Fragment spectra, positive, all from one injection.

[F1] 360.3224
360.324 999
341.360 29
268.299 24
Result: Best ion formula, uncertain: C22H43NNaO+. Another ion of the same compound would help confirm this. It comes off at 29.0 min.

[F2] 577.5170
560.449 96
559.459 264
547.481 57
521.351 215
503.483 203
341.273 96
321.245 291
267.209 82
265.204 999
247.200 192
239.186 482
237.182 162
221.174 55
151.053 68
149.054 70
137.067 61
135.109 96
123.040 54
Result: Composition C37H69O4+; not identified further. This scan alone may not settle the call. It comes off at 29.1 min.

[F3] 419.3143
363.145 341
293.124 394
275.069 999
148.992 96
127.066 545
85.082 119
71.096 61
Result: Best ion formula, uncertain: C26H43O4+. This scan alone may not settle the call. Much of the strong signal is not assigned to this ion. It comes off at 29.1 min.

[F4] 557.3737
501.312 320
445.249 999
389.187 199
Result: Mass differences fit C4H8 to 501.312. Tentative formulas, best first: C34H54O4P+ (100% of fragment height). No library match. It comes off at 29.1 min.

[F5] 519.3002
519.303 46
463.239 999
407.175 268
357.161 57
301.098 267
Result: Mass differences fit C4H8 to 463.239. Tentative formulas, best first: C33H44O3P+ (100% of fragment height). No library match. It comes off at 29.2 min.

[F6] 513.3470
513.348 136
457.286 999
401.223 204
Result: Mass differences fit C4H8 to 457.286. Best ion formula, uncertain: C32H50O3P+. (p = 0.72). It comes off at 29.3 min.
Chance of each structure for C32H49O3P [M+H]+: CC(C)COp1oc2c(C(C)(C)C)cc(C(C)(C)C)cc2c2cc(C(C)(C)C)cc(C(C)(C)C)c2o1: 12% | CCCCOp1oc2c(C(C)(C)C)cc(C(C)(C)C)cc2c2cc(C(C)(C)C)cc(C(C)(C)C)c2o1 (in silico): 8% | CC(C)COp1oc2c(CC(C)C)cc(CC(C)C)cc2c2cc(CC(C)C)cc(CC(C)C)c2o1: 4% | something else: 76%

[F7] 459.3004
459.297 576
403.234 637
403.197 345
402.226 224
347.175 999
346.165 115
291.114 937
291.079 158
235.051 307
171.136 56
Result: No confident formula. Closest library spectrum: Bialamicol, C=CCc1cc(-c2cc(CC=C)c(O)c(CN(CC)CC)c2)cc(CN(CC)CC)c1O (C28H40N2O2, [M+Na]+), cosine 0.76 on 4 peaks; too weak to name it. It comes off at 29.3 min.

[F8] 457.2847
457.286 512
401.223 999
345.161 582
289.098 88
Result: Mass differences fit C4H8 to 401.223. Ion C28H42O3P+, likely [M+H]+ of C28H41O3P; structure open. (p = 0.71). It comes off at 29.4 min.
Chance of each structure for C28H41O3P [M+H]+: CC(C)(C)c1cc(C(C)(C)C)c2op(O)oc3c(C(C)(C)C)cc(C(C)(C)C)cc3c2c1: 27% | something else: 73%

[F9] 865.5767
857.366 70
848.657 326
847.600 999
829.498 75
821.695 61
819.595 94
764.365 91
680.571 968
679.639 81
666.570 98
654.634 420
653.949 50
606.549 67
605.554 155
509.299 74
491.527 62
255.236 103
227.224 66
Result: Best ion formula, uncertain: C45H86O13P+. It comes off at 29.4 min.

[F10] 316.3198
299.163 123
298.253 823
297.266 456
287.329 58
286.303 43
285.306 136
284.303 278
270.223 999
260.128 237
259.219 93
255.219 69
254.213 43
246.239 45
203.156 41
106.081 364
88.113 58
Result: Best ion formula, uncertain: C19H42NO2+. It comes off at 29.5 min.

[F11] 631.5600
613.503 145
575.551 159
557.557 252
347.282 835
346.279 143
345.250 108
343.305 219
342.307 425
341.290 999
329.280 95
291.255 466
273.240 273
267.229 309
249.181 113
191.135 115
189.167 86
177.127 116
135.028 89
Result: Best ion formula, uncertain: C41H75O4+. This scan alone may not settle the call. Much of the strong signal is not assigned to this ion. It comes off at 29.6 min.

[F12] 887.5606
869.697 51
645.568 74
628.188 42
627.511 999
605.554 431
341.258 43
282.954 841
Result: Composition C45H85NaO13P+; not identified further. This scan alone may not settle the call. It comes off at 29.6 min.

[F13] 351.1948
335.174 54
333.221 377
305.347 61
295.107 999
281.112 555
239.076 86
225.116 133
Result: Composition C23H27O3+; not identified further. This scan alone may not settle the call. Much of the strong signal is not assigned to this ion. It comes off at 29.8 min.

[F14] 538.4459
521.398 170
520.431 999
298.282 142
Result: Best ion formula, uncertain: C32H60NO5+. This scan alone may not settle the call. It comes off at 29.8 min.

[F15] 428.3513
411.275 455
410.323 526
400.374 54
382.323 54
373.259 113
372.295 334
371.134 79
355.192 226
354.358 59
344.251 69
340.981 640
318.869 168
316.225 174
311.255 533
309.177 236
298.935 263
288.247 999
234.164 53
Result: Best ion formula, uncertain: C28H46NO2+. Much of the strong signal is not assigned to this ion. It comes off at 29.9 min.

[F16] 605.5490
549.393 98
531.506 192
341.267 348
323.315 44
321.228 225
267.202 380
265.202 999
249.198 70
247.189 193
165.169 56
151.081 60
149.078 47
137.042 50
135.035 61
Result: Composition C39H73O4+; not identified further. This scan alone may not settle the call. It comes off at 30.0 min.

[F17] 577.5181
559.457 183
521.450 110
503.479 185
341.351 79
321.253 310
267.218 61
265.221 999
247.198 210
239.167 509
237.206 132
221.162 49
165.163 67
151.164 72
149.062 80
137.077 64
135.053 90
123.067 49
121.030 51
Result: Composition C37H69O4+; not identified further. This scan alone may not settle the call. It comes off at 30.1 min.

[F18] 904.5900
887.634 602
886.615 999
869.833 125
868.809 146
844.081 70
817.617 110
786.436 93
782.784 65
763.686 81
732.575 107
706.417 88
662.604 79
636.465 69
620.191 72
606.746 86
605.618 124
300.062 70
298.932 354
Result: Best ion formula, uncertain: C47H87NO13P+. Much of the strong signal is not assigned to this ion. It comes off at 30.1 min.

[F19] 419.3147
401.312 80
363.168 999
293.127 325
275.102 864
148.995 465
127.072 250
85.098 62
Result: Composition C26H43O4+; not identified further. This scan alone may not settle the call. Much of the strong signal is not assigned to this ion. It comes off at 30.1 min.

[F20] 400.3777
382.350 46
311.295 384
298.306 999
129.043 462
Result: Best ion formula, uncertain: C24H50NO3+. This scan alone may not settle the call. It comes off at 30.2 min.

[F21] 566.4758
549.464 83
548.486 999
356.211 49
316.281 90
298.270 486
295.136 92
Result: Best ion formula, uncertain: C34H64NO5+. This scan alone may not settle the call. It comes off at 30.2 min.

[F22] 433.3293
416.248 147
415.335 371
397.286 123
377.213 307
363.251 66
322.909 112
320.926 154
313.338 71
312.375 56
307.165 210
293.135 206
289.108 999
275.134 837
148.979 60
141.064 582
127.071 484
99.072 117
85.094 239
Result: Best ion formula, uncertain: C27H45O4+. This scan alone may not settle the call. Much of the strong signal is not assigned to this ion. It comes off at 30.3 min.

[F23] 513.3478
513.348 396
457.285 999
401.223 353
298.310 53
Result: Mass differences fit C4H8 to 457.285. Best ion formula, uncertain: C32H50O3P+. (p = 0.72). It comes off at 30.3 min.
Chance of each structure for C32H49O3P [M+H]+: CC(C)COp1oc2c(C(C)(C)C)cc(C(C)(C)C)cc2c2cc(C(C)(C)C)cc(C(C)(C)C)c2o1: 12% | CCCCOp1oc2c(C(C)(C)C)cc(C(C)(C)C)cc2c2cc(C(C)(C)C)cc(C(C)(C)C)c2o1 (in silico): 8% | CC(C)COp1oc2c(CC(C)C)cc(CC(C)C)cc2c2cc(CC(C)C)cc(CC(C)C)c2o1: 4% | something else: 76%

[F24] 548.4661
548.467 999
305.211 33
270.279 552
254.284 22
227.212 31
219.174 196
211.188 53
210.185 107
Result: Best ion formula, uncertain: C34H62NO4+. This scan alone may not settle the call. (p = 0.70). It comes off at 30.4 min.

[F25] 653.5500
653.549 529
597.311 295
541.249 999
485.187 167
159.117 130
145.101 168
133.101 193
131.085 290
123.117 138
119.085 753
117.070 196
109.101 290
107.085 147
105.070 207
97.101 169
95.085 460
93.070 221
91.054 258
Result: Best ion formula, uncertain: C43H73O4+. This scan alone may not settle the call. (p = 0.69). It comes off at 30.5 min.

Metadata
Organism: Homo sapiens
Acquired on: LTQ Orbitrap Velos
Preparation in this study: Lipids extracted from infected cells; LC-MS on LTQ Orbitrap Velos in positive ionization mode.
Run details: time: 12 h post-infection; treatment: icSARS-CoV infection; method: lipidomics, positive ionization, LTQ Orbitrap Velos; dose: MOI 5; strain: 2B4; material: cells
Title: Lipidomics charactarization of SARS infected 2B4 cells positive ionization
Keywords: proteomics
